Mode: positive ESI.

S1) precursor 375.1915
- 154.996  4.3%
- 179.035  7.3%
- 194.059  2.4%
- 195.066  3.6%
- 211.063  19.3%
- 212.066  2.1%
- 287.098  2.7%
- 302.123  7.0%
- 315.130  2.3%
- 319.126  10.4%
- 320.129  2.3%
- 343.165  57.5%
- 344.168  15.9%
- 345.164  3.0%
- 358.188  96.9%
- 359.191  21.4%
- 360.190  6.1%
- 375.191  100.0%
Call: Tentative composition C20H27N2O5+. This ion alone may not settle the call. RT 4.6 min.
Peak assignments: m/z 375.191 C20H27N2O5+ precursor | m/z 358.188 C20H26N2O4+• | m/z 343.165 C19H23N2O4+ (loss of CH4O) | m/z 211.063 C13H9NO2+• | m/z 179.035 C9H7O4+

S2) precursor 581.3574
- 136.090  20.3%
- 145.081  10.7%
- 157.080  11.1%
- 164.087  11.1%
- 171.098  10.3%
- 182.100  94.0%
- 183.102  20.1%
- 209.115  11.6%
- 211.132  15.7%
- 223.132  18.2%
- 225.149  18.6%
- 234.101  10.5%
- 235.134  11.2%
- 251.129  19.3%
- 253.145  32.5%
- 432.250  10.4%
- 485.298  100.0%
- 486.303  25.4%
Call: Unassigned. RT 4.6 min.

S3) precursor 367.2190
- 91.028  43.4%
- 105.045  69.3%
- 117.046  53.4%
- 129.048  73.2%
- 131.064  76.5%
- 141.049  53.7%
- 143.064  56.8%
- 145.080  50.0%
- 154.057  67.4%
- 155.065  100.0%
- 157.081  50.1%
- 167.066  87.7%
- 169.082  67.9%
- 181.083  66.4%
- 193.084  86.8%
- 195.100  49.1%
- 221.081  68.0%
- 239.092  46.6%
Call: By mass alone: 105.045 C6H5N2+. RT 4.3 min.

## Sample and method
Organism: Bacillus sp.
Instrument: impact HD
Material: culture extract of skin isolate
Medium: TSB
Extract: SPE HLB, 100% MeOH elution
Setting: human skin isolate
Title: Human Skin Microbiome Isolates
Accession: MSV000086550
